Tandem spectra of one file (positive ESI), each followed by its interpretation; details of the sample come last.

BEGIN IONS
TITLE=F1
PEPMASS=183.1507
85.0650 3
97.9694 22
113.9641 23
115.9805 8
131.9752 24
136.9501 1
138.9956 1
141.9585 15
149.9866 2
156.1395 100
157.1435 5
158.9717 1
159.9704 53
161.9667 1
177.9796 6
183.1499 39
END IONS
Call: Likely formula C10H18N2O ([M+H]+, ion C10H19N2O+). RT 106 s.

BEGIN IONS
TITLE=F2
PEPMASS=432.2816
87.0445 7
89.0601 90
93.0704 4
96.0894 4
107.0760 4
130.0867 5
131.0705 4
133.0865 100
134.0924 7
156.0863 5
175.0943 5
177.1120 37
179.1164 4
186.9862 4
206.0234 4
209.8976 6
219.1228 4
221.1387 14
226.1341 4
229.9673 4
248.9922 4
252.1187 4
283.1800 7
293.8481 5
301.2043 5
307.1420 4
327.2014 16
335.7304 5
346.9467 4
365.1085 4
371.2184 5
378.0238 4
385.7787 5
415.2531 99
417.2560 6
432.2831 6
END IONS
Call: Likely Nonaethylene glycol, OCCOCCOCCOCCOCCOCCOCCOCCOCCO (C18H38O10, [M+NH4]+). (p = 0.84). RT 106 s.
Candidates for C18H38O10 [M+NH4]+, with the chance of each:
Nonaethylene glycol, OCCOCCOCCOCCOCCOCCOCCOCCOCCO: 0.84
not listed: 0.16
Peak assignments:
m/z 432.2831 C18H42NO10+ (precursor)
m/z 327.2014 C14H31O8+ (*OCCOCCOCCOCCOCCOCCOCCO)
m/z 301.2043 C16H29O5+
m/z 221.1387 C10H21O5+ (*CCOCCOCCOCCOCCO)
m/z 177.1120 C8H17O4+ (*CCOCCOCCOCCO)
m/z 133.0865 C6H13O3+ (*CCOCCOCCO)
m/z 131.0705 C6H11O3+
m/z 93.0704 C7H9+
m/z 89.0601 C4H9O2+ (*CCOCCO)
m/z 87.0445 C4H7O2+

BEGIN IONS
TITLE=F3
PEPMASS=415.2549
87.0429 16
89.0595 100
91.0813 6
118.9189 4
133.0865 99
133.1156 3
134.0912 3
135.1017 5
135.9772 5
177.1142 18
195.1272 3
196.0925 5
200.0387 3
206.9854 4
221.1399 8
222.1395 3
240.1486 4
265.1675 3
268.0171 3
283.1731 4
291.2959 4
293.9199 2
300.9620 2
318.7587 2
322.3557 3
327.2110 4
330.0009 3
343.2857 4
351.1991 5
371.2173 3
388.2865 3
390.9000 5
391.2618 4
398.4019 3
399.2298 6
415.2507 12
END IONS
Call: Likely Nonaethylene glycol, OCCOCCOCCOCCOCCOCCOCCOCCOCCO (C18H38O10, [M+H]+). A better scan would help confirm this. (p = 0.74). RT 107 s.
Candidates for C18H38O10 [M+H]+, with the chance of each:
Nonaethylene glycol, OCCOCCOCCOCCOCCOCCOCCOCCOCCO: 0.74
OCCOCCOCCOCC(COCCO)COCCOCCOCCO: 0.03
not listed: 0.23
Peak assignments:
m/z 221.1399 C10H21O5+ (*CCOCCOCCOCCOCCO)
m/z 177.1142 C8H17O4+ (*CCOCCOCCOCCO)
m/z 135.1017 C6H15O3+ (*CCOCCOCCO)
m/z 133.0865 C6H13O3+ (*CCOCCOCCO)
m/z 89.0595 C4H9O2+ (*CCOCCO)

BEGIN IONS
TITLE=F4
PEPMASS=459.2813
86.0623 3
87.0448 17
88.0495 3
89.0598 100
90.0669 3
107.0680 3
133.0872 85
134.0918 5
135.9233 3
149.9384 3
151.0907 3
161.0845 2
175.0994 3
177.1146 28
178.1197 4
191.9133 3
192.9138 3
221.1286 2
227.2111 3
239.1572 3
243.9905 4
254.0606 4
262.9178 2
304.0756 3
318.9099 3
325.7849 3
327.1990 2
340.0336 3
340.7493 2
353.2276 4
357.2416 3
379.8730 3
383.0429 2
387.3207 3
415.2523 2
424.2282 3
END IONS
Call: Likely decaethylene glycol, OCCOCCOCCOCCOCCOCCOCCOCCOCCOCCO (C20H42O11, [M+H]+). A better scan would help confirm this. (p = 0.75). RT 107 s.
Candidates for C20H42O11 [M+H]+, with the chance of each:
decaethylene glycol, OCCOCCOCCOCCOCCOCCOCCOCCOCCOCCO: 0.75
not listed: 0.25
Peak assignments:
m/z 133.0872 C6H13O3+ (*CCOCCOCCO)
m/z 89.0598 C4H9O2+ (*CCOCCO)
m/z 87.0448 C4H7O2+

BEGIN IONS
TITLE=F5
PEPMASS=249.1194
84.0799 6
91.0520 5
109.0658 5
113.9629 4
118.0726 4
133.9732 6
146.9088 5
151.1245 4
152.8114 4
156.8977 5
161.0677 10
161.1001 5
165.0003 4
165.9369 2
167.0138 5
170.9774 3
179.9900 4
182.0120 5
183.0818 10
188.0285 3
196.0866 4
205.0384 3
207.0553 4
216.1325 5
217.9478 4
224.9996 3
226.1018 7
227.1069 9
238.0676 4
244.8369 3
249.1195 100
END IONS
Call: No annotation. RT 120 s.

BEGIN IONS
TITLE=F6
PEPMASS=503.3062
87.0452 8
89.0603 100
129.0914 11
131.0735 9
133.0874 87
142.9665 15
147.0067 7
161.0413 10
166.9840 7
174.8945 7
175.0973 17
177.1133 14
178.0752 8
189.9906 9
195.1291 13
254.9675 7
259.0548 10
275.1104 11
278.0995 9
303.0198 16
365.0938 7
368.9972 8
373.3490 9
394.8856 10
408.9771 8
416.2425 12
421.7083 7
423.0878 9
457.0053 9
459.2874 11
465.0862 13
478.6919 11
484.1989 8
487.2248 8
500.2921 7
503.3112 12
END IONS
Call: Likely undecaethylene glycol, OCCOCCOCCOCCOCCOCCOCCOCCOCCOCCOCCO (C22H46O12, [M+H]+). Likely class: Organooxygen compounds. (p = 0.83). RT 123 s.
Candidates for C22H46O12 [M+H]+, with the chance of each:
undecaethylene glycol, OCCOCCOCCOCCOCCOCCOCCOCCOCCOCCOCCO: 0.83
not listed: 0.17
Peak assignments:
m/z 503.3112 C22H47O12+ (precursor)
m/z 416.2425 C21H36O8+•
m/z 177.1133 C8H17O4+ (*CCOCCOCCOCCO)
m/z 175.0973 C8H15O4+
m/z 166.9840 C3H3O8+
m/z 133.0874 C6H13O3+ (*CCOCCOCCO)
m/z 129.0914 C7H13O2+
m/z 89.0603 C4H9O2+ (*CCOCCO)
m/z 87.0452 C4H7O2+

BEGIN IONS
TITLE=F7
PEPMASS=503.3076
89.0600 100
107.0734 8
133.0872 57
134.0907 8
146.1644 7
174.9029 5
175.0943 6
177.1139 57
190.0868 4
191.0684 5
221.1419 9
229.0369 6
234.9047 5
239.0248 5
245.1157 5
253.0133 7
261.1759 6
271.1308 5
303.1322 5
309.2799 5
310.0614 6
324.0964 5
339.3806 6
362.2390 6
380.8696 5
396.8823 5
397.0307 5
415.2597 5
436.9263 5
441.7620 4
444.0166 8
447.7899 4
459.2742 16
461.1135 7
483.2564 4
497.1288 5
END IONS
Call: Likely undecaethylene glycol, OCCOCCOCCOCCOCCOCCOCCOCCOCCOCCOCCO (C22H46O12, [M+H]+). (p = 0.83). RT 124 s.
Candidates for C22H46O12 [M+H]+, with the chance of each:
undecaethylene glycol, OCCOCCOCCOCCOCCOCCOCCOCCOCCOCCOCCO: 0.83
not listed: 0.17
Peak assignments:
m/z 309.2799 C20H37O2+
m/z 303.1322 C10H23O10+
m/z 229.0369 C9H9O7+
m/z 177.1139 C8H17O4+ (*CCOCCOCCOCCO)
m/z 133.0872 C6H13O3+ (*CCOCCOCCO)
m/z 89.0600 C4H9O2+ (*CCOCCO)

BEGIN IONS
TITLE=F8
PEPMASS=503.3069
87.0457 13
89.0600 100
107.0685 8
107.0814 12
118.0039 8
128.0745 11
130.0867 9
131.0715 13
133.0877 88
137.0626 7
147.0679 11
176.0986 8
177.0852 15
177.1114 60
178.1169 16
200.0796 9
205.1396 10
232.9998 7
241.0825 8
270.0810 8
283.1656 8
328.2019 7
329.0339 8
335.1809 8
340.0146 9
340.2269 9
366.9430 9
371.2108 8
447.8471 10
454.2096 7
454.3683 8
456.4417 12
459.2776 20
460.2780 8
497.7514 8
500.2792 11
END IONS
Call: Likely undecaethylene glycol, OCCOCCOCCOCCOCCOCCOCCOCCOCCOCCOCCO (C22H46O12, [M+H]+). (p = 0.83). RT 125 s.
Candidates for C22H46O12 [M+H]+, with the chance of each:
undecaethylene glycol, OCCOCCOCCOCCOCCOCCOCCOCCOCCOCCOCCO: 0.83
not listed: 0.17
Peak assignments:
m/z 371.2108 C19H31O7+
m/z 133.0877 C6H13O3+ (*CCOCCOCCO)
m/z 131.0715 C6H11O3+
m/z 89.0600 C4H9O2+ (*CCOCCO)

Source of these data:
Source: Homo sapiens
Acquired on: maXis
Material: feces (swab extract)
Extract: 90% ethanol
Dataset: AMG 500 09202016
